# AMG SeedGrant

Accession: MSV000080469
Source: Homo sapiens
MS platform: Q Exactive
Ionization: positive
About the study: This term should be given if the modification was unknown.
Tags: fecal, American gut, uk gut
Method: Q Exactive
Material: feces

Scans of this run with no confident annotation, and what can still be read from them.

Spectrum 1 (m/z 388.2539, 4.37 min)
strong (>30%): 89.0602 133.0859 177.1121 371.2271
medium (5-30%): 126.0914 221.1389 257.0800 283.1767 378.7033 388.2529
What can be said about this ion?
By mass alone: 133.0859 C6H13O3+, 126.0914 C7H12NO+, 89.0602 C4H9O2+. Commonly read as 133.0859 (polyethylene glycol unit), 89.0602 (polyethylene glycol unit), though other structures fit.

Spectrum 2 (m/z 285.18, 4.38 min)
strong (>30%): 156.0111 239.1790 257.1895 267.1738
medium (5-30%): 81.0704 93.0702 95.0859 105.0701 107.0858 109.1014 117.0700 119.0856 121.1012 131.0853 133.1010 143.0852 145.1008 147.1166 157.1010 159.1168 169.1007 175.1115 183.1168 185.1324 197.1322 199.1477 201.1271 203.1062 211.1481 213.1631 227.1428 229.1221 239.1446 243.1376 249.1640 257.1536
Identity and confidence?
By mass alone: 147.1166 C11H15+, 133.1010 C10H13+, 121.1012 C9H13+, 119.0856 C9H11+, 109.1014 C8H13+, 107.0858 C8H11+, 105.0701 C8H9+, 95.0859 C7H11+, 93.0702 C7H9+, 81.0704 C6H9+.

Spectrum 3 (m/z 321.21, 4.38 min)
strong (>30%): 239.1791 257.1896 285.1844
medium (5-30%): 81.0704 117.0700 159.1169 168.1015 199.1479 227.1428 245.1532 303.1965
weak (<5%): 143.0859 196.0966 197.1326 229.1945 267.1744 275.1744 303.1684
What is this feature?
By mass alone: 159.1169 C12H15+, 117.0700 C9H9+, 81.0704 C6H9+.

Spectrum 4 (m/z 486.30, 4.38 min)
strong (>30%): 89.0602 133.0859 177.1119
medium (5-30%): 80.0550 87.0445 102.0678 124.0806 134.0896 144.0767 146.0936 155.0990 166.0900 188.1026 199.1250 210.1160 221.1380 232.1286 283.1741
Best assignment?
By mass alone: 144.0767 C5H10N3O2+, 133.0859 C6H13O3+, 89.0602 C4H9O2+, 87.0445 C4H7O2+. Commonly read as 133.0859 (polyethylene glycol unit), 89.0602 (polyethylene glycol unit), though other structures fit.

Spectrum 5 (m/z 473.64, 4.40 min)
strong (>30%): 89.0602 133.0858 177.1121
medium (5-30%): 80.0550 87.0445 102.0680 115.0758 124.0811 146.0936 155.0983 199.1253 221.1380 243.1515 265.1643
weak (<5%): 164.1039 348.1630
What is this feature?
By mass alone: 133.0858 C6H13O3+, 115.0758 C6H11O2+, 89.0602 C4H9O2+, 87.0445 C4H7O2+. Commonly read as 133.0858 (polyethylene glycol unit), 89.0602 (polyethylene glycol unit), though other structures fit.

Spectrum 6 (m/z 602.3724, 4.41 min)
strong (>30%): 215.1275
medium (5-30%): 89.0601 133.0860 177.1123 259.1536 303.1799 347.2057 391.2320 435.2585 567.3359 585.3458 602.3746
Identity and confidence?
By mass alone: 133.0860 C6H13O3+, 89.0601 C4H9O2+. Commonly read as 133.0860 (polyethylene glycol unit), 89.0601 (polyethylene glycol unit), though other structures fit.

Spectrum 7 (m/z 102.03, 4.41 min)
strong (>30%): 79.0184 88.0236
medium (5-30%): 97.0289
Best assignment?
Unassigned.

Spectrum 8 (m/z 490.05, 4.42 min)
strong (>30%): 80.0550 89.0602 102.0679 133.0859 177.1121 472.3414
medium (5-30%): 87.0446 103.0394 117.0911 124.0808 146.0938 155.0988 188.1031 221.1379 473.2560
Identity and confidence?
By mass alone: 133.0859 C6H13O3+, 117.0911 C6H13O2+, 103.0394 C4H7O3+, 89.0602 C4H9O2+, 87.0446 C4H7O2+. Commonly read as 133.0859 (polyethylene glycol unit), 89.0602 (polyethylene glycol unit), though other structures fit.

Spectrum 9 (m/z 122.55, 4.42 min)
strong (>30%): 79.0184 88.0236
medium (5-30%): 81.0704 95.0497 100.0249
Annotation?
Unknown.

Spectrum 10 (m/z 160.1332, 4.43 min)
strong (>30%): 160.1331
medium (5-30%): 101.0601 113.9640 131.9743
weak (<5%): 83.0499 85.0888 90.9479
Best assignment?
By mass alone: 101.0601 C5H9O2+.

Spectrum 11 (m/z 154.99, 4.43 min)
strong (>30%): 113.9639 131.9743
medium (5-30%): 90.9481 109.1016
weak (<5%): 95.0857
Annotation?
Likely iron adduct ion: FeC4H7N2O+. Estimated probability 0.92.

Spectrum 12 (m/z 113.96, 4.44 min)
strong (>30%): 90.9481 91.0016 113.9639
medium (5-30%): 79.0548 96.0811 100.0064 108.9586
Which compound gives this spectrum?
Not annotated.

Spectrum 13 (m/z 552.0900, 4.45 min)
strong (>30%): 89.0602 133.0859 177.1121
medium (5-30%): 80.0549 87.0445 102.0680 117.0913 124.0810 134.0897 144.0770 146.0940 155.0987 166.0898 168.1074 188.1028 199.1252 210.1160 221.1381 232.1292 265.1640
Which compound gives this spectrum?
By mass alone: 133.0859 C6H13O3+, 117.0913 C6H13O2+, 89.0602 C4H9O2+, 87.0445 C4H7O2+. Commonly read as 133.0859 (polyethylene glycol unit), 89.0602 (polyethylene glycol unit), though other structures fit.

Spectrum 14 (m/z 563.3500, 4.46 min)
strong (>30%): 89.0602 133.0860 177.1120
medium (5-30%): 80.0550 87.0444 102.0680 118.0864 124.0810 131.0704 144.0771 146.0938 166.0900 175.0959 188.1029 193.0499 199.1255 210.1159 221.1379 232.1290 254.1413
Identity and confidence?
By mass alone: 133.0860 C6H13O3+, 131.0704 C6H11O3+, 118.0864 C5H12NO2+, 89.0602 C4H9O2+, 87.0444 C4H7O2+. Commonly read as 133.0860 (polyethylene glycol unit), 89.0602 (polyethylene glycol unit), though other structures fit.

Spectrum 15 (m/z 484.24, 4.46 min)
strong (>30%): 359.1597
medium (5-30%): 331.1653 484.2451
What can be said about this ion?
Unknown.

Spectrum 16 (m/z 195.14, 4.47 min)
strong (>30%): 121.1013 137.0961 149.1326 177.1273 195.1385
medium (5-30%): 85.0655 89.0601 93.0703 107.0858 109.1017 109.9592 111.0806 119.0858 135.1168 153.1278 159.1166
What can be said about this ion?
By mass alone: 153.1278 C10H17O+, 149.1326 C11H17+, 121.1013 C9H13+, 119.0858 C9H11+, 111.0806 C7H11O+, 109.1017 C8H13+, 107.0858 C8H11+, 93.0703 C7H9+, 89.0601 C4H9O2+, 85.0655 C5H9O+.
